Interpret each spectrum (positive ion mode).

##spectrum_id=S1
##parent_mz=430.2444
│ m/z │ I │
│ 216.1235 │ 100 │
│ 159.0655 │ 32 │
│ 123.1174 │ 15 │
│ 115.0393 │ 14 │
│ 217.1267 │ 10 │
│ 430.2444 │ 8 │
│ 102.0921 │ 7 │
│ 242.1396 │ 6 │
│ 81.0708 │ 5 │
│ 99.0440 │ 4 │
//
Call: Likely COC(=O)CCC(=O)OCCN1C(C)(C)CC(OC(=O)CCC(=O)OC)CC1(C)C (C21H35NO8, [M+H]+). Class: Carboxylic acids and derivatives. (p = 0.78). It comes off at 3.0 min.
Assigned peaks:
430.2444: C21H36NO8+ precursor
242.1396: C12H20NO4+
216.1235: C10H18NO4+
159.0655: C7H11O4+ from *CCOC(=O)CCC(=O)OC
123.1174: C9H15+
115.0393: C5H7O3+ from *C(=O)CCC(=O)OC
102.0921: C5H12NO+
99.0440: C5H7O2+
81.0708: C6H9+
Ranked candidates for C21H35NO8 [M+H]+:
COC(=O)CCC(=O)OCCN1C(C)(C)CC(OC(=O)CCC(=O)OC)CC1(C)C: 78%
not listed: 22%

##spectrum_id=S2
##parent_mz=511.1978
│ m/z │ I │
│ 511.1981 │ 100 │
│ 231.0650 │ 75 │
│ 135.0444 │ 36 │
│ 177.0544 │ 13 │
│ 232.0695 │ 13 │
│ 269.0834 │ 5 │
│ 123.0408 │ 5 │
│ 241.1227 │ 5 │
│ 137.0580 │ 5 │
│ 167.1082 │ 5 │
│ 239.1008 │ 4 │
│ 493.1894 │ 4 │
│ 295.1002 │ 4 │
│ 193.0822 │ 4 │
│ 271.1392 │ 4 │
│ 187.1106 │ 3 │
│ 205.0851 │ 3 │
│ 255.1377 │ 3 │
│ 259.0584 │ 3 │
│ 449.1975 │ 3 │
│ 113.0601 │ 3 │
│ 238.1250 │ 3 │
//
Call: [M+H]+ of C28H30O9; a weak lead is Terreulactone A, COc1ccc(-c2cc3c(c(=O)o2)CC2(O)C(C)(CCC45OC(=O)C(OC)(C(=O)C24C)C5(C)C)O3)cc1 or something close to it. (p = 0.50). It comes off at 4.4 min.
Assigned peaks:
511.1981: C28H31O9+ precursor
493.1894: C28H29O8+ (loss of H2O)
449.1975: C27H29O6+ (loss of CH2O3)
269.0834: C16H13O4+
255.1377: C17H19O2+
241.1227: C16H17O2+
231.0650: C13H11O4+
205.0851: C12H13O3+
187.1106: C13H15O+
177.0544: C10H9O3+
167.1082: C10H15O2+
135.0444: C8H7O2+
113.0601: C6H9O2+
Ranked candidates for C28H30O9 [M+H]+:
Terreulactone A, COc1ccc(-c2cc3c(c(=O)o2)CC2(O)C(C)(CCC45OC(=O)C(OC)(C(=O)C24C)C5(C)C)O3)cc1: 35%
Millmerranone E, COc1ccc(-c2cc3c(c(=O)o2)CC2(O)C(C)(CCC4(O)C(C)(C)C5=C(OCO5)C(=O)C24C)O3)cc1: 23%
not listed: 42%

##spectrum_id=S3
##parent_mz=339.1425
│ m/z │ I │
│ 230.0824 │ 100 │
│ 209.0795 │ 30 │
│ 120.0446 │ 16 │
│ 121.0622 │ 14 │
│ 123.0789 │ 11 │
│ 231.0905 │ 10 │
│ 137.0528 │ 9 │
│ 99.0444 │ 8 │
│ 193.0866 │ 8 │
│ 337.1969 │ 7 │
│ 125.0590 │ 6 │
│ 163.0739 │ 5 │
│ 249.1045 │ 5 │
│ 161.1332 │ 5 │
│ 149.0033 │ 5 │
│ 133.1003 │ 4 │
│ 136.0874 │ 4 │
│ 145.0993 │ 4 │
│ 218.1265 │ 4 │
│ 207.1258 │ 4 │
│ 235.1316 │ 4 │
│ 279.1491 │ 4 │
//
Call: Composition C17H23O7+; not identified further. This scan alone may not settle the call. Some main peaks are unassigned, so the spectrum may be mixed. It comes off at 3.6 min.

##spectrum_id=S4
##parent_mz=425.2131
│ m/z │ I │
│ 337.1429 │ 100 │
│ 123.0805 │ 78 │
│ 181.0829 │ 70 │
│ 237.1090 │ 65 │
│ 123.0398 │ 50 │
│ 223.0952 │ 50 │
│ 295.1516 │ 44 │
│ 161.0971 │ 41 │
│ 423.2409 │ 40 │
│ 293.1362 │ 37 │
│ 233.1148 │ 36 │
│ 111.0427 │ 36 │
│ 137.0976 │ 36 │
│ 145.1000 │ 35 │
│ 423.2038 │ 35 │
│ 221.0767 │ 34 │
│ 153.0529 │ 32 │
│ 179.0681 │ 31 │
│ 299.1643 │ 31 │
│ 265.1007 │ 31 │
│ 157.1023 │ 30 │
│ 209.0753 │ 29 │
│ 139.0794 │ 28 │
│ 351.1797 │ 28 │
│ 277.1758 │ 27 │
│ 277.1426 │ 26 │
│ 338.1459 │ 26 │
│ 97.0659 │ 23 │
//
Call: Fragments with one fitting formula: 157.1023 C12H13+, 137.0976 C9H13O+, 97.0659 C6H9O+. It comes off at 4.2 min.

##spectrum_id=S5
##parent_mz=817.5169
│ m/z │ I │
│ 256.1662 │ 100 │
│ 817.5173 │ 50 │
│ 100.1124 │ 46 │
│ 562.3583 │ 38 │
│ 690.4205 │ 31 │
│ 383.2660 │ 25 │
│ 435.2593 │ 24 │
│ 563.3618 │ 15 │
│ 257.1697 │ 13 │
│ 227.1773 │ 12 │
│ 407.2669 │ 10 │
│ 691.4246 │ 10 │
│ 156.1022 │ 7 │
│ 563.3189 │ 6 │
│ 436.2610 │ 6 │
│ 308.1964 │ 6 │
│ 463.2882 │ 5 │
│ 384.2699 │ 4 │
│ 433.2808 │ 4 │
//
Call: Best ion formula, uncertain: C41H69N8O9+. (p = 0.66). It comes off at 4.7 min.
Assigned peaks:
817.5173: C41H69N8O9+ precursor
308.1964: C16H26N3O3+
256.1662: C12H22N3O3+
227.1773: C12H23N2O2+
156.1022: C8H14NO2+
100.1124: C6H14N+

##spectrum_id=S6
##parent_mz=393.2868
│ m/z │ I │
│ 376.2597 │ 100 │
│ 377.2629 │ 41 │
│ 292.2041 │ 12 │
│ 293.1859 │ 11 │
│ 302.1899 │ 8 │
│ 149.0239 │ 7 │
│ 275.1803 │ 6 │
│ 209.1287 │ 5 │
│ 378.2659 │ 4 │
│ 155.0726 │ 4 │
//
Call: [M+NH4]+ of C21H33N3O3; best candidate, uncertain: CC(C)(C)C(=O)Nc1cc(NC(=O)C(C)(C)C)cc(NC(=O)C(C)(C)C)c1. Class: Benzene and substituted derivatives. (p = 0.64). It comes off at 4.5 min.
Assigned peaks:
376.2597: C21H34N3O3+ (loss of NH3)
293.1859: C16H25N2O3+
209.1287: C11H17N2O2+
149.0239: C8H5O3+
Ranked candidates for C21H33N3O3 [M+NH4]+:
CC(C)(C)C(=O)Nc1cc(NC(=O)C(C)(C)C)cc(NC(=O)C(C)(C)C)c1: 64%
N-[3,5-bis(2-methylbutanoylamino)phenyl]-2-methylbutanamide, CCC(C)C(=O)Nc1cc(NC(=O)C(C)CC)cc(NC(=O)C(C)CC)c1: 5%
not listed: 31%

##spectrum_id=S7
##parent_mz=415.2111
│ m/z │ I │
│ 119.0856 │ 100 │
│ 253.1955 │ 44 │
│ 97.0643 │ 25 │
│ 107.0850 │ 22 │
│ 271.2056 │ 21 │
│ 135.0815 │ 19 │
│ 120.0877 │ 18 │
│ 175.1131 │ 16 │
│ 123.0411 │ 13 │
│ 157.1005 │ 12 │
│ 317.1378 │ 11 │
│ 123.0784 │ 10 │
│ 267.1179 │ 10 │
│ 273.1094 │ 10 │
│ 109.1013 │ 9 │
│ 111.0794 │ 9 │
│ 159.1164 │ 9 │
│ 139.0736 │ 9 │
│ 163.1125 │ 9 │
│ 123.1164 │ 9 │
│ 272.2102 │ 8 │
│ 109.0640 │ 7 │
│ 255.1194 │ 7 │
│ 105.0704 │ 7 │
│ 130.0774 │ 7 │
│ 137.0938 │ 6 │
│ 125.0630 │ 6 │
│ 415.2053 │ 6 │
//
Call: Ion C24H31O6+, likely [M+H]+ of C24H30O6; structure open. (p = 0.70). It comes off at 4.6 min.
Assigned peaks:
317.1378: C18H21O5+ (loss of C6H10O)
271.2056: C19H27O+
267.1179: C21H15+
253.1955: C19H25+
175.1131: C12H15O+
163.1125: C11H15O+
159.1164: C12H15+
157.1005: C12H13+
135.0815: C9H11O+
123.1164: C9H15+
119.0856: C9H11+
111.0794: C7H11O+
109.1013: C8H13+
109.0640: C7H9O+
107.0850: C8H11+
105.0704: C8H9+
97.0643: C6H9O+

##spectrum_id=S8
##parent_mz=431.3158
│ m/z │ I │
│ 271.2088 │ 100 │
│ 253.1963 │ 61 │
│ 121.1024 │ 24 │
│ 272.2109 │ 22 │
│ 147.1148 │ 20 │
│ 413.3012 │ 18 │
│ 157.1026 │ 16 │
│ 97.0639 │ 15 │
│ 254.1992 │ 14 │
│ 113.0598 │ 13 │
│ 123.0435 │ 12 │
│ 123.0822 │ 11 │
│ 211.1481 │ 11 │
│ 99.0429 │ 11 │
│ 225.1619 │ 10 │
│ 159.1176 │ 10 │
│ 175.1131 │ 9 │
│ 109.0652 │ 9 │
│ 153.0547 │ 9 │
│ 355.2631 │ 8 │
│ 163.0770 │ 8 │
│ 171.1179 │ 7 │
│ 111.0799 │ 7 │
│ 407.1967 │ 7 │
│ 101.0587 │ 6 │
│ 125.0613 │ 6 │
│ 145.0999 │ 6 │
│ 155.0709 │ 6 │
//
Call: Ion C27H43O4+, likely [M+H]+ of C27H42O4; structure open. It comes off at 3.8 min.

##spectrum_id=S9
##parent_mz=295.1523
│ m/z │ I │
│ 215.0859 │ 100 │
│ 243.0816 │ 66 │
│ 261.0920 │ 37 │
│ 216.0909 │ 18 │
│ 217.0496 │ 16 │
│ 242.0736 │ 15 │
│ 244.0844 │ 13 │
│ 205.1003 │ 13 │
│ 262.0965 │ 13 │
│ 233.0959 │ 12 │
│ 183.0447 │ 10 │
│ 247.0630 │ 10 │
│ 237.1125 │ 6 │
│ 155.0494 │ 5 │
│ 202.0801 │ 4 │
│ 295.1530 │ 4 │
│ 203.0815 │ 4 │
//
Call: Best ion formula, uncertain: C16H23O5+. This scan alone may not settle the call. Some main peaks are unassigned, so the spectrum may be mixed. It comes off at 3.5 min.

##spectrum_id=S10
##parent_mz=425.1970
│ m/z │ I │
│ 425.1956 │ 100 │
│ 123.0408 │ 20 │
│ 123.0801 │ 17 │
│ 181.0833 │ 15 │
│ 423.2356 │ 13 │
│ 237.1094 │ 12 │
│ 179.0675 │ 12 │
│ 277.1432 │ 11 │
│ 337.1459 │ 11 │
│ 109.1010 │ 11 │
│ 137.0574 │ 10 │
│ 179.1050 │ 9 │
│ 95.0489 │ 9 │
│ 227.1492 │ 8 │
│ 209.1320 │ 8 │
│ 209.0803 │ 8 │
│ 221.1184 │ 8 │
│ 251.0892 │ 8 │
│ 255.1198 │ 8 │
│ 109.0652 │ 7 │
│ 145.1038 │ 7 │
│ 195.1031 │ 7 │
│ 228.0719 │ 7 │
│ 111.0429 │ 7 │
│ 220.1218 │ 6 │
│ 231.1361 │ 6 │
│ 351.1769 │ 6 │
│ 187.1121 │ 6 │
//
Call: Ion C23H30NaO6+, likely [M+Na]+ of C23H30O6; structure open. This ion alone may not settle the call. (p = 0.84). It comes off at 4.2 min.
Assigned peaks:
425.1956: C23H30NaO6+ precursor
337.1459: C21H21O4+ (loss of C2H9NaO2)
255.1198: C11H20NaO5+
251.0892: C11H16NaO5+
231.1361: C13H20NaO2+
221.1184: C13H17O3+
195.1031: C11H15O3+
187.1121: C13H15O+
181.0833: C8H14NaO3+
179.1050: C9H16NaO2+
179.0675: C8H12NaO3+
123.0801: C8H11O+
111.0429: C4H8NaO2+
109.1010: C8H13+
109.0652: C7H9O+
95.0489: C6H7O+

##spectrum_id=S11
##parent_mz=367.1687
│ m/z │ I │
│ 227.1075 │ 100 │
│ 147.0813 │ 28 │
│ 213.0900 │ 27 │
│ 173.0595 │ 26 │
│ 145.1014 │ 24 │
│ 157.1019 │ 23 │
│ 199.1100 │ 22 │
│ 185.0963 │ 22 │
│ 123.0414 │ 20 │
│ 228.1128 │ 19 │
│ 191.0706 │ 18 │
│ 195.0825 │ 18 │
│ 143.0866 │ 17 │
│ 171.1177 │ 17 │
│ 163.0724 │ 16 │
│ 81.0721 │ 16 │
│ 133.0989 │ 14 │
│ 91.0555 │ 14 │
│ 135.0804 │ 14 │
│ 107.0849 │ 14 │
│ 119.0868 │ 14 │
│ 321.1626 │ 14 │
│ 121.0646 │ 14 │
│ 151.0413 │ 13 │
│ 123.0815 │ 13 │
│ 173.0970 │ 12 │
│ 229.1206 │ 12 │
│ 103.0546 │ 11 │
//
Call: Precursor loses CH2O2 to 321.1626. Formula candidates: C18H27N2O4S+ (score 0.63, explains 87%). If right, neutral C18H26N2O4S, [M+H]+. Assuming C18H27N2O4S+: fragments: 321.1626 C17H25N2O2S+, 229.1206 C10H17N2O4+, 195.0825 C14H11O+, 191.0706 C11H11O3+, 185.0963 C13H13O+, 173.0970 C12H13O+, 173.0595 C11H9O2+, 171.1177 C13H15+, 163.0724 C5H11N2O4+, 157.1019 C12H13+, 147.0813 C10H11O+, 145.1014 C11H13+, 143.0866 C11H11+, 135.0804 C9H11O+, 123.0815 C8H11O+, 121.0646 C8H9O+, 119.0868 C9H11+, 107.0849 C8H11+, 103.0546 C8H7+, 91.0555 C7H7+. It comes off at 4.4 min.

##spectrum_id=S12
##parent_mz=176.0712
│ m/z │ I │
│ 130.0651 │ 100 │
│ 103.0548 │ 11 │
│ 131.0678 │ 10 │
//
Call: Likely Indole-3-acetic acid, O=C(O)Cc1c[nH]c2ccccc12 (C10H9NO2, [M+H]+). Class: Indoles and derivatives. (p = 0.71). It comes off at 3.1 min.
Assigned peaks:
130.0651: C9H8N+ indolylmethyl (quinolinium)
103.0548: C8H7+ (loss of C2H3NO2)
Ranked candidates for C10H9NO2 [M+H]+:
Indole-3-acetic acid, O=C(O)Cc1c[nH]c2ccccc12: 71%
not listed: 29%

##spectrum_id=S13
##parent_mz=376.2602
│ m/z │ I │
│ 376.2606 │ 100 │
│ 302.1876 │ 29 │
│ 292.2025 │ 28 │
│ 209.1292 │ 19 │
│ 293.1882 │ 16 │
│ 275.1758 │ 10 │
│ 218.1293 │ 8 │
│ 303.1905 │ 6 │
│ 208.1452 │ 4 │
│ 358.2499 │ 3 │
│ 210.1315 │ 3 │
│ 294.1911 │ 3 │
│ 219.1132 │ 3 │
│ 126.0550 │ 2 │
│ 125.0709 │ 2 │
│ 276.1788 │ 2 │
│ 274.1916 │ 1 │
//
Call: Likely CC(C)(C)C(=O)Nc1cc(NC(=O)C(C)(C)C)cc(NC(=O)C(C)(C)C)c1 (C21H33N3O3, [M+H]+). Class: Benzene and substituted derivatives. (p = 0.71). It comes off at 4.4 min.
Assigned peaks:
376.2606: C21H34N3O3+ precursor
358.2499: C21H32N3O2+ (loss of H2O)
302.1876: C17H24N3O2+ (loss of C4H10O)
292.2025: C16H26N3O2+ from *Nc1cc(NC(=O)C(C)(C)C)cc(NC(=O)C(C)(C)C)c1
275.1758: C16H23N2O2+ from *c1cc(NC(=O)C(C)(C)C)cc(NC(=O)C(C)(C)C)c1
274.1916: C16H24N3O+
219.1132: C12H15N2O2+
218.1293: C12H16N3O+
209.1292: C11H17N2O2+
208.1452: C11H18N3O+
126.0550: C6H8NO2+
125.0709: C6H9N2O+
Ranked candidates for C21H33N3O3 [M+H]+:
CC(C)(C)C(=O)Nc1cc(NC(=O)C(C)(C)C)cc(NC(=O)C(C)(C)C)c1: 71%
not listed: 29%

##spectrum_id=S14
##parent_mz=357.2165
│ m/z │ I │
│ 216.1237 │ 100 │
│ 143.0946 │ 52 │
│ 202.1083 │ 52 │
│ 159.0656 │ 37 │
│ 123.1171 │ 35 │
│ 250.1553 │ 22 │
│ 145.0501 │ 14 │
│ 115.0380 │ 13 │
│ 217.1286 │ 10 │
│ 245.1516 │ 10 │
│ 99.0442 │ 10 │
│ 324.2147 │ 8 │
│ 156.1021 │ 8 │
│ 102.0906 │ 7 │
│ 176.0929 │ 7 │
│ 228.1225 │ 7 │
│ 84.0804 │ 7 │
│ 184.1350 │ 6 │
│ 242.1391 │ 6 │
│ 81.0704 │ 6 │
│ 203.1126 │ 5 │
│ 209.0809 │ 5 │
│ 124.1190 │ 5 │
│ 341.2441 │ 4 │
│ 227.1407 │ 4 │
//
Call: Reads as magnesium adduct ion (MgC17H34N2O2Cl+). (p = 0.51). It comes off at 2.9 min.

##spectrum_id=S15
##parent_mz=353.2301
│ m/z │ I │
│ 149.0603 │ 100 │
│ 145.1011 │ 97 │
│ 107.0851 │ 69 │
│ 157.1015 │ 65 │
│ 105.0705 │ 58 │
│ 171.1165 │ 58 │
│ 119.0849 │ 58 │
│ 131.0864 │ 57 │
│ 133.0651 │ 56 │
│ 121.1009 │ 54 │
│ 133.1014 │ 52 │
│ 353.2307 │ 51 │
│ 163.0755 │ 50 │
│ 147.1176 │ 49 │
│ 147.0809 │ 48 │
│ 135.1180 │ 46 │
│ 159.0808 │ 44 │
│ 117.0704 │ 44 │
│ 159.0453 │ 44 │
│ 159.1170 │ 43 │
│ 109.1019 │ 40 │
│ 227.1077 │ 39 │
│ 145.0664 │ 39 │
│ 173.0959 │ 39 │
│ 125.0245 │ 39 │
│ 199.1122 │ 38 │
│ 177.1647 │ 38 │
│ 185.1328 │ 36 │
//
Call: Fragments with one fitting formula: 159.1170 C12H15+, 157.1015 C12H13+, 147.1176 C11H15+, 135.1180 C10H15+, 133.1014 C10H13+, 131.0864 C10H11+, 125.0245 C6H5O3+, 117.0704 C9H9+, 109.1019 C8H13+, 105.0705 C8H9+. Formula candidates: C20H33O5+ (score 0.45, explains 100%). It comes off at 4.3 min.

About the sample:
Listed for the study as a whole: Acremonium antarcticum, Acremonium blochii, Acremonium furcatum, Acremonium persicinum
MS platform: impact HD
Preparation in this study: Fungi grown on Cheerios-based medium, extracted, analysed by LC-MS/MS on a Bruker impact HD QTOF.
Medium: Cheerios-based medium
Method: LC-MS/MS, Bruker impact HD
Dataset: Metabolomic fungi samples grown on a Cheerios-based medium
